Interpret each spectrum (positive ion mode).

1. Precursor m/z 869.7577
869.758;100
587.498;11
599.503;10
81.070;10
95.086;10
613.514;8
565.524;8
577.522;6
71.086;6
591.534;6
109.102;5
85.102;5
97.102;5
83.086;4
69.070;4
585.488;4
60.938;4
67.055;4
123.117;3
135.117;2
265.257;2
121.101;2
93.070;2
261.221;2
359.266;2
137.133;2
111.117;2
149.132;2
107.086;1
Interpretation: The ion is C54H102NaO6+. Class: Glycerolipids. (p = 0.93). Retention time: 15.4 min.
Peak formulas, by exact mass: 67.055 C5H7+; 69.070 C5H9+; 71.086 C5H11+; 81.070 C6H9+; 83.086 C6H11+; 85.102 C6H13+; 93.070 C7H9+; 95.086 C7H11+; 97.102 C7H13+; 107.086 C8H11+; 109.102 C8H13+; 111.117 C8H15+; 121.101 C9H13+; 123.117 C9H15+; 135.117 C10H15+; 137.133 C10H17+; 577.522 C37H69O4+; 585.488 C36H66NaO4+; 591.534 C36H72NaO4+; 599.503 C37H68NaO4+; 869.758 C54H102NaO6+ precursor

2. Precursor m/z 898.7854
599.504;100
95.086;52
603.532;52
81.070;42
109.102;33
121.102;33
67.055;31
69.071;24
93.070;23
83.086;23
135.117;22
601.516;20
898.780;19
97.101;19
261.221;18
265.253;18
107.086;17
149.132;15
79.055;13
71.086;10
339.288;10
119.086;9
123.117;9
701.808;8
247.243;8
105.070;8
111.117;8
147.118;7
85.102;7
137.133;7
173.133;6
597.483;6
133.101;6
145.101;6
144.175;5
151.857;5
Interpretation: The ion is C57H104NO6+. Class: Glycerolipids. (p = 1.00). Retention time: 15.4 min.
Peak formulas, by exact mass: 67.055 C5H7+; 69.071 C5H9+; 71.086 C5H11+; 79.055 C6H7+; 81.070 C6H9+; 83.086 C6H11+; 85.102 C6H13+; 93.070 C7H9+; 95.086 C7H11+; 97.101 C7H13+; 105.070 C8H9+; 107.086 C8H11+; 109.102 C8H13+; 111.117 C8H15+; 119.086 C9H11+; 121.102 C9H13+; 123.117 C9H15+; 133.101 C10H13+; 135.117 C10H15+; 137.133 C10H17+; 145.101 C11H13+; 147.118 C11H15+; 149.132 C11H17+; 173.133 C13H17+; 247.243 C18H31+; 265.253 C18H33O+; 898.780 C57H104NO6+ precursor

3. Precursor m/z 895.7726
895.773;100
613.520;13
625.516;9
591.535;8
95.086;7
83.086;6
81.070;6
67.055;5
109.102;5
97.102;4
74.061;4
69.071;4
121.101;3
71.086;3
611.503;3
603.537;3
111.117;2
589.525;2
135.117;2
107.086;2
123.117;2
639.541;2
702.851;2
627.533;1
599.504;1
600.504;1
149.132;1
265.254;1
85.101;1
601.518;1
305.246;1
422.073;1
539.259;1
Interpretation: C56H104NaO6+; most likely C56H104O6 as [M+Na]+. No structure assigned. Class: Glycerolipids. (p = 0.90). Retention time: 15.4 min.
Peak formulas, by exact mass: 67.055 C5H7+; 69.071 C5H9+; 71.086 C5H11+; 81.070 C6H9+; 83.086 C6H11+; 85.101 C6H13+; 95.086 C7H11+; 97.102 C7H13+; 107.086 C8H11+; 109.102 C8H13+; 111.117 C8H15+; 121.101 C9H13+; 123.117 C9H15+; 135.117 C10H15+; 149.132 C11H17+; 265.254 C18H33O+; 305.246 C18H34NaO2+; 591.535 C36H72NaO4+; 601.518 C37H70NaO4+; 611.503 C38H68NaO4+; 627.533 C39H72NaO4+; 895.773 C56H104NaO6+ precursor

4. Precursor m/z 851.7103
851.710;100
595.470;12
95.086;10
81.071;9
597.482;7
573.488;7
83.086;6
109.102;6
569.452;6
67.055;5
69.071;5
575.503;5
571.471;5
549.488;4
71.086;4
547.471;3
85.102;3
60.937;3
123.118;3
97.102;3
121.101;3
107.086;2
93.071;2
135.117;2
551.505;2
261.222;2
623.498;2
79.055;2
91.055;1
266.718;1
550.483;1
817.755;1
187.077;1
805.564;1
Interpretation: The ion is C53H96NaO6+. Class: Glycerolipids. (p = 0.94). Retention time: 14.5 min.
Peak formulas, by exact mass: 67.055 C5H7+; 69.071 C5H9+; 71.086 C5H11+; 79.055 C6H7+; 81.071 C6H9+; 83.086 C6H11+; 85.102 C6H13+; 91.055 C7H7+; 93.071 C7H9+; 95.086 C7H11+; 97.102 C7H13+; 107.086 C8H11+; 109.102 C8H13+; 121.101 C9H13+; 123.118 C9H15+; 135.117 C10H15+; 187.077 C12H11O2+; 261.222 C18H29O+; 547.471 C33H64NaO4+; 549.488 C33H66NaO4+; 571.471 C35H64NaO4+; 575.503 C35H68NaO4+; 851.710 C53H96NaO6+ precursor

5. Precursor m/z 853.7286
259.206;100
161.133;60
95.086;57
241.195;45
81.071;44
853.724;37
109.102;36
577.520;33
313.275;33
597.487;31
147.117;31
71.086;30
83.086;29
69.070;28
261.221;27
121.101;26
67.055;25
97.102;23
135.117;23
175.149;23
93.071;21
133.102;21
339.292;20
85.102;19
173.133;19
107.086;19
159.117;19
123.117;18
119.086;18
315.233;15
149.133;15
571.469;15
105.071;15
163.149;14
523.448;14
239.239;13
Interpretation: Tentative composition C55H97O6+. Retention time: 14.3 min.
Peak formulas, by exact mass: 67.055 C5H7+; 69.070 C5H9+; 71.086 C5H11+; 81.071 C6H9+; 83.086 C6H11+; 85.102 C6H13+; 93.071 C7H9+; 95.086 C7H11+; 97.102 C7H13+; 105.071 C8H9+; 107.086 C8H11+; 109.102 C8H13+; 119.086 C9H11+; 121.101 C9H13+; 123.117 C9H15+; 133.102 C10H13+; 135.117 C10H15+; 147.117 C11H15+; 149.133 C11H17+; 159.117 C12H15+; 161.133 C12H17+; 163.149 C12H19+; 173.133 C13H17+; 175.149 C13H19+; 239.239 C16H31O+; 241.195 C18H25+; 259.206 C18H27O+; 313.275 C19H37O3+; 315.233 C21H31O2+; 339.292 C21H39O3+; 577.520 C37H69O4+; 853.724 C55H97O6+ precursor

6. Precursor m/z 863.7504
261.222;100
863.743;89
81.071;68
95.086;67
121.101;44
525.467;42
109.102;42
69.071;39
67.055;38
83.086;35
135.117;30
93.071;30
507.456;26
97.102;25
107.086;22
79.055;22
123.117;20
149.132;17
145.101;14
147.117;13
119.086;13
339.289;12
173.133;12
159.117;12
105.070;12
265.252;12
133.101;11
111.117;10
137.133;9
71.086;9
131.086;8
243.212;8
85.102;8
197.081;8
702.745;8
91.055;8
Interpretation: By mass alone: 173.133 C13H17+, 159.117 C12H15+, 147.117 C11H15+, 145.101 C11H13+, 137.133 C10H17+, 135.117 C10H15+, 133.101 C10H13+, 131.086 C10H11+, 121.101 C9H13+, 119.086 C9H11+, 111.117 C8H15+, 109.102 C8H13+, 107.086 C8H11+, 105.070 C8H9+, 97.102 C7H13+, 95.086 C7H11+, 93.071 C7H9+, 91.055 C7H7+, 85.102 C6H13+, 83.086 C6H11+, 81.071 C6H9+, 79.055 C6H7+, 71.086 C5H11+, 69.071 C5H9+, 67.055 C5H7+. Formula: undetermined. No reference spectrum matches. Retention time: 14.5 min.

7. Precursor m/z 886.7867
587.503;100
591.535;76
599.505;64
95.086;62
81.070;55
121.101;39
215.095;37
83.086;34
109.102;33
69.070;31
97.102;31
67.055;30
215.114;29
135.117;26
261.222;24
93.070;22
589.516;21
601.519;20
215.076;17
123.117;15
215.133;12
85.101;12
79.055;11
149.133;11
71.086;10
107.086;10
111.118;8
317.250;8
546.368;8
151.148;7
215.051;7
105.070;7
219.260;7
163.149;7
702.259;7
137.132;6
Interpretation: The ion is C56H104NO6+. Class: Glycerolipids. (p = 0.99). Retention time: 14.7 min.
Peak formulas, by exact mass: 67.055 C5H7+; 69.070 C5H9+; 71.086 C5H11+; 79.055 C6H7+; 81.070 C6H9+; 83.086 C6H11+; 85.101 C6H13+; 93.070 C7H9+; 95.086 C7H11+; 97.102 C7H13+; 105.070 C8H9+; 107.086 C8H11+; 109.102 C8H13+; 111.118 C8H15+; 121.101 C9H13+; 123.117 C9H15+; 135.117 C10H15+; 137.132 C10H17+; 149.133 C11H17+; 151.148 C11H19+; 163.149 C12H19+; 215.095 C13H13NO2+•; 261.222 C18H29O+; 317.250 C21H33O2+; 599.505 C39H67O4+

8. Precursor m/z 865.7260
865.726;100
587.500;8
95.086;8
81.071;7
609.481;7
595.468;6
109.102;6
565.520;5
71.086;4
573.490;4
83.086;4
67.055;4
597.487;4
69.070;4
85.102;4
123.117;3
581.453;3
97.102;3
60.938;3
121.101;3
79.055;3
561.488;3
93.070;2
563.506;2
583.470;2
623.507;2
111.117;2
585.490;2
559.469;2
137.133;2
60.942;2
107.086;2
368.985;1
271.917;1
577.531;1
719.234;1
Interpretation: The ion is C54H98NaO6+. Class: Glycerolipids. Another ion of the same compound would help confirm this. (p = 0.97). Retention time: 14.7 min.
Peak formulas, by exact mass: 67.055 C5H7+; 69.070 C5H9+; 71.086 C5H11+; 79.055 C6H7+; 81.071 C6H9+; 83.086 C6H11+; 85.102 C6H13+; 93.070 C7H9+; 95.086 C7H11+; 97.102 C7H13+; 107.086 C8H11+; 109.102 C8H13+; 111.117 C8H15+; 121.101 C9H13+; 123.117 C9H15+; 137.133 C10H17+; 563.506 C36H67O4+; 583.470 C36H64NaO4+; 597.487 C37H66NaO4+; 865.726 C54H98NaO6+ precursor

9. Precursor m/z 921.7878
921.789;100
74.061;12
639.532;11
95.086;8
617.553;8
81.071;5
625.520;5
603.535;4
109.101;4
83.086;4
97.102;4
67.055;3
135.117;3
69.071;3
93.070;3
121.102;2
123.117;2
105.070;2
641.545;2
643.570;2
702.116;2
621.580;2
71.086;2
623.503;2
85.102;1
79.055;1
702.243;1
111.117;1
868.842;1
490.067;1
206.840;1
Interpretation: The ion is C58H106NaO6+. Class: Glycerolipids. Another ion of the same compound would help confirm this. (p = 0.97). Retention time: 15.5 min.
Peak formulas, by exact mass: 67.055 C5H7+; 69.071 C5H9+; 71.086 C5H11+; 79.055 C6H7+; 81.071 C6H9+; 83.086 C6H11+; 85.102 C6H13+; 93.070 C7H9+; 95.086 C7H11+; 97.102 C7H13+; 105.070 C8H9+; 109.101 C8H13+; 111.117 C8H15+; 121.102 C9H13+; 123.117 C9H15+; 135.117 C10H15+; 603.535 C37H72NaO4+; 621.580 C38H78NaO4+; 623.503 C39H68NaO4+; 643.570 C42H75O4+; 921.789 C58H106NaO6+ precursor

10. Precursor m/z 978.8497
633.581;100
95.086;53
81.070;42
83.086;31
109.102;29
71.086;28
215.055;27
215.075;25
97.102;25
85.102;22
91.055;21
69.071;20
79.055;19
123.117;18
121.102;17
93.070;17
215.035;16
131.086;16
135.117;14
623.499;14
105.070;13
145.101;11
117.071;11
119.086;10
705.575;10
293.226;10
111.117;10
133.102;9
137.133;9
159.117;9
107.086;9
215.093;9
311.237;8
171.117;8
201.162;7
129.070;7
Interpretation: The ion is C63H112NO6+. Class: Glycerolipids. (p = 1.00). Retention time: 15.4 min.
Peak formulas, by exact mass: 69.071 C5H9+; 71.086 C5H11+; 79.055 C6H7+; 81.070 C6H9+; 83.086 C6H11+; 85.102 C6H13+; 91.055 C7H7+; 93.070 C7H9+; 95.086 C7H11+; 97.102 C7H13+; 105.070 C8H9+; 107.086 C8H11+; 109.102 C8H13+; 111.117 C8H15+; 117.071 C9H9+; 119.086 C9H11+; 121.102 C9H13+; 123.117 C9H15+; 129.070 C10H9+; 131.086 C10H11+; 133.102 C10H13+; 135.117 C10H15+; 137.133 C10H17+; 159.117 C12H15+; 171.117 C13H15+; 215.035 C12H7O4+; 215.075 C16H9N+•; 215.093 C10H15O5+; 311.237 C22H31O+

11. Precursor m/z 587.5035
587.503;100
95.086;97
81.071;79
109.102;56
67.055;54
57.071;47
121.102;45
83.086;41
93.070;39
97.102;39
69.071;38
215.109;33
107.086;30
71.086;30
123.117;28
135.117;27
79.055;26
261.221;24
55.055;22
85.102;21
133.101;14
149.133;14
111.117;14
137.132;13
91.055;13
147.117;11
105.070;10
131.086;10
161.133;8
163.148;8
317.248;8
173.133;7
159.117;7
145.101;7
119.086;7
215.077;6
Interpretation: Tentative composition C36H68NaO4+. Another ion of the same compound would help confirm this. (p = 0.86). Retention time: 14.7 min.
Peak formulas, by exact mass: 55.055 C4H7+; 57.071 C4H9+; 67.055 C5H7+; 69.071 C5H9+; 71.086 C5H11+; 79.055 C6H7+; 81.071 C6H9+; 83.086 C6H11+; 85.102 C6H13+; 91.055 C7H7+; 93.070 C7H9+; 95.086 C7H11+; 97.102 C7H13+; 105.070 C8H9+; 107.086 C8H11+; 109.102 C8H13+; 111.117 C8H15+; 119.086 C9H11+; 121.102 C9H13+; 123.117 C9H15+; 131.086 C10H11+; 133.101 C10H13+; 135.117 C10H15+; 137.132 C10H17+; 145.101 C11H13+; 147.117 C11H15+; 149.133 C11H17+; 159.117 C12H15+; 161.133 C12H17+; 163.148 C12H19+; 173.133 C13H17+; 317.248 C21H33O2+; 587.503 C36H68NaO4+ precursor

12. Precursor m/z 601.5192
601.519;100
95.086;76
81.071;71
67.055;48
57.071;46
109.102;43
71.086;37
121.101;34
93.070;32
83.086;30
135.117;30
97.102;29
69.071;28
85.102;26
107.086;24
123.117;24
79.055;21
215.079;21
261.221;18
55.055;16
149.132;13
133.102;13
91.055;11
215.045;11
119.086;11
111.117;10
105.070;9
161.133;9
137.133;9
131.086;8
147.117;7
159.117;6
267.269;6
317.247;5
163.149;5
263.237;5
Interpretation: C39H69O4+; most likely C39H70O5 as [M+H-H2O]+. No structure assigned. Class: Glycerolipids. (p = 0.89). Retention time: 15.4 min.
Peak formulas, by exact mass: 55.055 C4H7+; 57.071 C4H9+; 67.055 C5H7+; 69.071 C5H9+; 71.086 C5H11+; 79.055 C6H7+; 81.071 C6H9+; 83.086 C6H11+; 85.102 C6H13+; 91.055 C7H7+; 93.070 C7H9+; 95.086 C7H11+; 97.102 C7H13+; 105.070 C8H9+; 107.086 C8H11+; 109.102 C8H13+; 111.117 C8H15+; 119.086 C9H11+; 121.101 C9H13+; 123.117 C9H15+; 131.086 C10H11+; 133.102 C10H13+; 135.117 C10H15+; 137.133 C10H17+; 147.117 C11H15+; 149.132 C11H17+; 159.117 C12H15+; 161.133 C12H17+; 163.149 C12H19+; 263.237 C18H31O+; 267.269 C18H35O+; 601.519 C39H69O4+ precursor

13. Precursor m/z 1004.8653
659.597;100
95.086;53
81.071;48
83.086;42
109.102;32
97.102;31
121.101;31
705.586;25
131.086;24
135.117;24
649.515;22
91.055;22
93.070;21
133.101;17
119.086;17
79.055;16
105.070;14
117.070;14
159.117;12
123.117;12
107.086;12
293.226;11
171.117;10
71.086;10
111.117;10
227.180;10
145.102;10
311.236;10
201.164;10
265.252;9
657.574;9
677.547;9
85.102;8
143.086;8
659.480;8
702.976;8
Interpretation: The ion is C65H114NO6+. Class: Glycerolipids. (p = 0.98). Retention time: 15.3 min.
Peak formulas, by exact mass: 71.086 C5H11+; 79.055 C6H7+; 81.071 C6H9+; 83.086 C6H11+; 85.102 C6H13+; 91.055 C7H7+; 93.070 C7H9+; 95.086 C7H11+; 97.102 C7H13+; 105.070 C8H9+; 107.086 C8H11+; 109.102 C8H13+; 111.117 C8H15+; 117.070 C9H9+; 119.086 C9H11+; 121.101 C9H13+; 123.117 C9H15+; 131.086 C10H11+; 133.101 C10H13+; 135.117 C10H15+; 143.086 C11H11+; 145.102 C11H13+; 159.117 C12H15+; 171.117 C13H15+; 201.164 C15H21+; 227.180 C17H23+; 705.586 C47H77O4+

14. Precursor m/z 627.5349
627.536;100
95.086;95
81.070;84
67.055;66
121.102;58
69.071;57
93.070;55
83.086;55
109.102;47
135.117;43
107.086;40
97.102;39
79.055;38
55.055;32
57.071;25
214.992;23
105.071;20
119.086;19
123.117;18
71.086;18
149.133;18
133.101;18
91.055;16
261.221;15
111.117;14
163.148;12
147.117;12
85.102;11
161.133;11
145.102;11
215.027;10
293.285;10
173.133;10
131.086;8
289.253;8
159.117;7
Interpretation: Tentative composition C41H71O4+. Class: Glycerolipids. (p = 0.87). Retention time: 15.0 min.
Peak formulas, by exact mass: 55.055 C4H7+; 57.071 C4H9+; 67.055 C5H7+; 69.071 C5H9+; 71.086 C5H11+; 79.055 C6H7+; 81.070 C6H9+; 83.086 C6H11+; 85.102 C6H13+; 91.055 C7H7+; 93.070 C7H9+; 95.086 C7H11+; 97.102 C7H13+; 105.071 C8H9+; 107.086 C8H11+; 109.102 C8H13+; 111.117 C8H15+; 119.086 C9H11+; 121.102 C9H13+; 123.117 C9H15+; 131.086 C10H11+; 133.101 C10H13+; 135.117 C10H15+; 145.102 C11H13+; 147.117 C11H15+; 149.133 C11H17+; 159.117 C12H15+; 161.133 C12H17+; 163.148 C12H19+; 173.133 C13H17+; 289.253 C20H33O+; 293.285 C20H37O+; 627.536 C41H71O4+ precursor

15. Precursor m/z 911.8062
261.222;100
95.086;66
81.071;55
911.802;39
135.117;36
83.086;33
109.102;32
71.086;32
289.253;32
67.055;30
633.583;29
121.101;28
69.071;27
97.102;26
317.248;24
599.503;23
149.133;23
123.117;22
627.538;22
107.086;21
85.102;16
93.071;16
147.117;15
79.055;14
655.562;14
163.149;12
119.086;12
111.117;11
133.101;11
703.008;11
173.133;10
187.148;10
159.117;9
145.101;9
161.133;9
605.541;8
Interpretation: Tentative composition C59H107O6+. Another ion of the same compound would help confirm this. (p = 0.79). Retention time: 15.4 min.
Peak formulas, by exact mass: 67.055 C5H7+; 69.071 C5H9+; 71.086 C5H11+; 79.055 C6H7+; 81.071 C6H9+; 83.086 C6H11+; 85.102 C6H13+; 93.071 C7H9+; 95.086 C7H11+; 97.102 C7H13+; 107.086 C8H11+; 109.102 C8H13+; 111.117 C8H15+; 119.086 C9H11+; 121.101 C9H13+; 123.117 C9H15+; 133.101 C10H13+; 135.117 C10H15+; 145.101 C11H13+; 147.117 C11H15+; 149.133 C11H17+; 159.117 C12H15+; 161.133 C12H17+; 163.149 C12H19+; 173.133 C13H17+; 261.222 C18H29O+; 289.253 C20H33O+; 317.248 C21H33O2+; 627.538 C41H71O4+; 633.583 C41H77O4+; 911.802 C59H107O6+ precursor

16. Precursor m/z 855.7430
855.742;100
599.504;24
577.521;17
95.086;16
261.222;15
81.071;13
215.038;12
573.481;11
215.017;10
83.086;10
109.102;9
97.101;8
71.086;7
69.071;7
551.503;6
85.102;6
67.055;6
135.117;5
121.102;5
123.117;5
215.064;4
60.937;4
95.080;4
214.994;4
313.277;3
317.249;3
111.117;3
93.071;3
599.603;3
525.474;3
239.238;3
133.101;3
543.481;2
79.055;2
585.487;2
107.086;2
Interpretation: Tentative composition C55H99O6+. (p = 0.58). Retention time: 15.1 min.
Peak formulas, by exact mass: 67.055 C5H7+; 69.071 C5H9+; 71.086 C5H11+; 79.055 C6H7+; 81.071 C6H9+; 83.086 C6H11+; 85.102 C6H13+; 93.071 C7H9+; 95.086 C7H11+; 97.101 C7H13+; 107.086 C8H11+; 109.102 C8H13+; 111.117 C8H15+; 121.102 C9H13+; 123.117 C9H15+; 133.101 C10H13+; 135.117 C10H15+; 239.238 C16H31O+; 261.222 C18H29O+; 317.249 C21H33O2+; 543.481 C36H63O3+; 577.521 C37H69O4+; 855.742 C55H99O6+ precursor

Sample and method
Species: Danio rerio
Instrument: Thermo Q Exactive HF-X Orbitrap
Genotype: wild type
Time: 4 weeks
Material: muscle
Method: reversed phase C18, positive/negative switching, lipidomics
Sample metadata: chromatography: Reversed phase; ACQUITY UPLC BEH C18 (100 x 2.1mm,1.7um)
Project: Lipidomics of Tango2 Deficient and Wildtype Zebrafish Muscle Tissue
Accession: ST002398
